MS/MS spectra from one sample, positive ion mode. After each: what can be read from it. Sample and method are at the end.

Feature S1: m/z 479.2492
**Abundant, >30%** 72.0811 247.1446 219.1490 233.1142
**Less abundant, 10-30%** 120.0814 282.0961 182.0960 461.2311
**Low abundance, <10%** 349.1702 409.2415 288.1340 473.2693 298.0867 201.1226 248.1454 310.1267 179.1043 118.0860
Ion formula probably C23H35N4O7+. Confidence 0.59.
Structure candidates for C23H34N4O7 [M+H]+, most likely first: CC(C)C(N)C(=O)NC(Cc1ccccc1)C(=O)NC(C(=O)NC(CC(=O)O)C(=O)O)C(C)C (in silico) (0.04); CCCC(NC(=O)C(CC(=O)O)NC(=O)C(Cc1ccccc1)NC(=O)C(N)C(C)C)C(=O)O (in silico) (0.03); CC(C)C(NC(=O)C(CC(=O)O)NC(=O)C(NC(=O)C(N)Cc1ccccc1)C(C)C)C(=O)O (in silico) (0.03); something else (0.90)
Peak formulas, by exact mass: 72.0811 C4H10N+; 118.0860 C5H12NO2+; 120.0814 C8H10N+; 182.0960 C13H12N+; 201.1226 C9H17N2O3+; 219.1490 C13H19N2O+; 247.1446 C14H19N2O2+; 282.0961 C13H16NO6+ loss of C10H19N3O; 288.1340 C15H18N3O3+ loss of C8H17NO4; 349.1702 C13H25N4O7+ loss of C10H10

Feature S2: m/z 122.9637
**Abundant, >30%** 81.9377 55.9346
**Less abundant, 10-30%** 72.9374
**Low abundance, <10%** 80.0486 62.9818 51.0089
Likely inorganic or metal-containing ion. Confidence 0.80.

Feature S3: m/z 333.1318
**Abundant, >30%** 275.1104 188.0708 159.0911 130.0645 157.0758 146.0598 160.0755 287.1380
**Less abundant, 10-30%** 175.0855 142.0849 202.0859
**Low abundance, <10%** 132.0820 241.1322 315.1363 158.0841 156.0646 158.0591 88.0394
Low-mass fragments fit 159.0911 C10H11N2+, 157.0758 C10H9N2+, 130.0645 C9H8N+. Commonly read as 159.0911 (tryptophan immonium), 130.0645 (indole methylene), though other structures fit. No confident formula. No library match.

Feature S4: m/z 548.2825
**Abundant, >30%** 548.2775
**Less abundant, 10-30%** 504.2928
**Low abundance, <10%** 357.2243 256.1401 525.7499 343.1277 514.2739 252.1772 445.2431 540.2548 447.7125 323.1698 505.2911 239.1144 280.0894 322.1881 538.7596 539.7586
Losses from the precursor: CO2 to 504.2928. No confident formula. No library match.

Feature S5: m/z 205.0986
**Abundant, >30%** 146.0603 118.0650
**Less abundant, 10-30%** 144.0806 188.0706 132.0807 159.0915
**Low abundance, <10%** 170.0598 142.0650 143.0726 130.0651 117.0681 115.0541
[M+H]+ of C11H12N2O2, probably Tryptophan, NC(Cc1c[nH]c2ccccc12)C(=O)O. Confidence 0.83.
Structure candidates for C11H12N2O2 [M+H]+, most likely first: Tryptophan, NC(Cc1c[nH]c2ccccc12)C(=O)O (0.83); something else (0.17)
Peak formulas, by exact mass: 118.0650 C8H8N+ (*c1c[nH]c2ccccc12); 130.0651 C9H8N+ indolylmethyl (quinolinium); 132.0807 C9H10N+ (*Cc1c[nH]c2ccccc12); 142.0650 C10H8N+ loss of CH5NO2; 144.0806 C10H10N+ loss of CH3NO2; 146.0603 C9H8NO+ loss of C2H5NO; 159.0915 C10H11N2+ tryptophan immonium; 170.0598 C11H8NO+ loss of H2O + NH3; 188.0706 C11H10NO2+ loss of NH3

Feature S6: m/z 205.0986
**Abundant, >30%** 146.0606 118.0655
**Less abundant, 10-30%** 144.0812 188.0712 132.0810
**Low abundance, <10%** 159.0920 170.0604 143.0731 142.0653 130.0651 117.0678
[M+H]+ of C11H12N2O2, probably Tryptophan, NC(Cc1c[nH]c2ccccc12)C(=O)O. Likely class: Indoles and derivatives. Confidence 0.82.
Structure candidates for C11H12N2O2 [M+H]+, most likely first: Tryptophan, NC(Cc1c[nH]c2ccccc12)C(=O)O (0.82); something else (0.18)
Peak formulas, by exact mass: 118.0655 C8H8N+ (*c1c[nH]c2ccccc12); 132.0810 C9H10N+ (*Cc1c[nH]c2ccccc12); 142.0653 C10H8N+ loss of CH5NO2; 144.0812 C10H10N+ loss of CH3NO2; 146.0606 C9H8NO+ loss of C2H5NO; 159.0920 C10H11N2+ tryptophan immonium; 170.0604 C11H8NO+ loss of H2O + NH3; 188.0712 C11H10NO2+ loss of NH3

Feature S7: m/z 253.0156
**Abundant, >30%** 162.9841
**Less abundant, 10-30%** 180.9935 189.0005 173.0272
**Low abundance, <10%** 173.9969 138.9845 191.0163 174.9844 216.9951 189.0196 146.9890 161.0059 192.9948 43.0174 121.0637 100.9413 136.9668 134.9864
Likely iron adduct ion: FeC11H12NONa+. Confidence 0.81.

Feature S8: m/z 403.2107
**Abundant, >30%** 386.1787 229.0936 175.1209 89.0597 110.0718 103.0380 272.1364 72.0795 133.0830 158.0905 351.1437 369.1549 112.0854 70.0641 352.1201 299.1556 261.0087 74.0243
Low-mass fragments fit 89.0597 C4H9O2+, 74.0243 C2H4NO2+. Commonly read as 89.0597 (polyethylene glycol unit), though other structures fit. No confident formula. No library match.

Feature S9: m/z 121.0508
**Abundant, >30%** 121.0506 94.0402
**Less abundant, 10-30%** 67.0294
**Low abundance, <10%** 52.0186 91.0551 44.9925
[M+H]+ of C5H4N4, probably Purine, c1ncc2nc[nH]c2n1. Confidence 0.85.
Structure candidates for C5H4N4 [M+H]+, most likely first: Purine, c1ncc2nc[nH]c2n1 (0.85); something else (0.15)
Peak formulas, by exact mass: 52.0186 C3H2N+ loss of C2H3N3; 67.0294 C3H3N2+ loss of C2H2N2; 94.0402 C4H4N3+ loss of HCN; 121.0506 C5H5N4+ (precursor)

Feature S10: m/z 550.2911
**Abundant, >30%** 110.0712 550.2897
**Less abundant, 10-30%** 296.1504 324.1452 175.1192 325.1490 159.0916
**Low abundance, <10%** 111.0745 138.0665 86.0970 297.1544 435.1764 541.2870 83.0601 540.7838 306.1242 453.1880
Low-mass fragments fit 159.0916 C10H11N2+, 110.0712 C5H8N3+, 86.0970 C5H12N+. Commonly read as 110.0712 (histidine immonium), though other structures fit. No confident formula. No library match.

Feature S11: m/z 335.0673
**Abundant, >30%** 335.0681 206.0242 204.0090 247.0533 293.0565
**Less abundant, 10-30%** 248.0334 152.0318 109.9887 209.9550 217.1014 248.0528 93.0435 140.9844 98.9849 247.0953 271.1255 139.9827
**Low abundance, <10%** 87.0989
[M+Na]+ of C13H16N2O5S; best candidate, uncertain: Acetaminophen mercapturate, CC(=O)Nc1ccc(O)c(SCC(NC(C)=O)C(=O)O)c1. Confidence 0.69.
Structure candidates for C13H16N2O5S [M+Na]+, most likely first: Acetaminophen mercapturate, CC(=O)Nc1ccc(O)c(SCC(NC(C)=O)C(=O)O)c1 (0.69); something else (0.31)
Peak formulas, by exact mass: 140.9844 C2H5O5S+ loss of C11H11N2Na; 152.0318 C5H7NNaO3+ loss of C8H9NO2S; 204.0090 C8H7NNaO2S+ loss of C5H9NO3; 206.0242 C8H9NNaO2S+ loss of C5H7NO3; 247.0533 C12H11N2O2S+ loss of CH5NaO3; 248.0528 C10H11NNaO5+ loss of C3H5NS; 293.0565 C11H14N2NaO4S+ loss of C2H2O; 335.0681 C13H16N2NaO5S+ (precursor)

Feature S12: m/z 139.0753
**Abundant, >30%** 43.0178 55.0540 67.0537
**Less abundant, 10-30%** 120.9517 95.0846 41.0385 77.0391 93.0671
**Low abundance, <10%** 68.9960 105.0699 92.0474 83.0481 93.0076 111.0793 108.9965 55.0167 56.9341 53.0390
Ion formula probably C8H11O2+. The call may need more than this one scan. Confidence 0.83.
Peak formulas, by exact mass: 41.0385 C3H5+ loss of C5H6O2; 43.0178 C2H3O+ loss of C6H8O; 53.0390 C4H5+ loss of C4H6O2; 55.0540 C4H7+ loss of C4H4O2; 67.0537 C5H7+ loss of C3H4O2; 68.9960 C3HO2+ loss of C5H10; 77.0391 C6H5+ loss of C2H6O2; 83.0481 C5H7O+ loss of C3H4O; 95.0846 C7H11+ loss of CO2

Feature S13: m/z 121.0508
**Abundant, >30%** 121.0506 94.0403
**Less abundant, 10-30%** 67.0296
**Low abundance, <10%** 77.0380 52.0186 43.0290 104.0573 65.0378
[M+H]+ of C5H4N4, probably Purine, c1ncc2nc[nH]c2n1. Confidence 0.85.
Structure candidates for C5H4N4 [M+H]+, most likely first: Purine, c1ncc2nc[nH]c2n1 (0.85); something else (0.15)
Peak formulas, by exact mass: 52.0186 C3H2N+ loss of C2H3N3; 67.0296 C3H3N2+ loss of C2H2N2; 94.0403 C4H4N3+ loss of HCN; 121.0506 C5H5N4+ (precursor)

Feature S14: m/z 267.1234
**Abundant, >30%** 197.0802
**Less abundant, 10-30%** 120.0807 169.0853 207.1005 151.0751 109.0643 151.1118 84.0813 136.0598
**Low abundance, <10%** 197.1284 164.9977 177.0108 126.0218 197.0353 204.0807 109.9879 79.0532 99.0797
Low-mass fragments fit 151.1118 C10H15O+, 120.0807 C8H10N+, 84.0813 C5H10N+. Commonly read as 120.0807 (phenylalanine immonium), though other structures fit. No confident formula. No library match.

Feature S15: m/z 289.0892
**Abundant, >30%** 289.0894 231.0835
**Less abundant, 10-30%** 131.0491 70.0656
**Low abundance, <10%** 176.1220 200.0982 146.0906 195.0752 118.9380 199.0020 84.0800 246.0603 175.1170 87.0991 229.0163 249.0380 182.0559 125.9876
Low-mass fragments fit 84.0800 C5H10N+, 70.0656 C4H8N+. Commonly read as 70.0656 (proline immonium), though other structures fit. No confident formula. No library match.

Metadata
Organism: Homo sapiens
Instrument: 6545 Q-TOF LC/MS
Sample: dose: 30 uL injection
Title: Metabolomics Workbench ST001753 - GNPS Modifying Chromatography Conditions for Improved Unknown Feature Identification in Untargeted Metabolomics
Keywords: GNPS
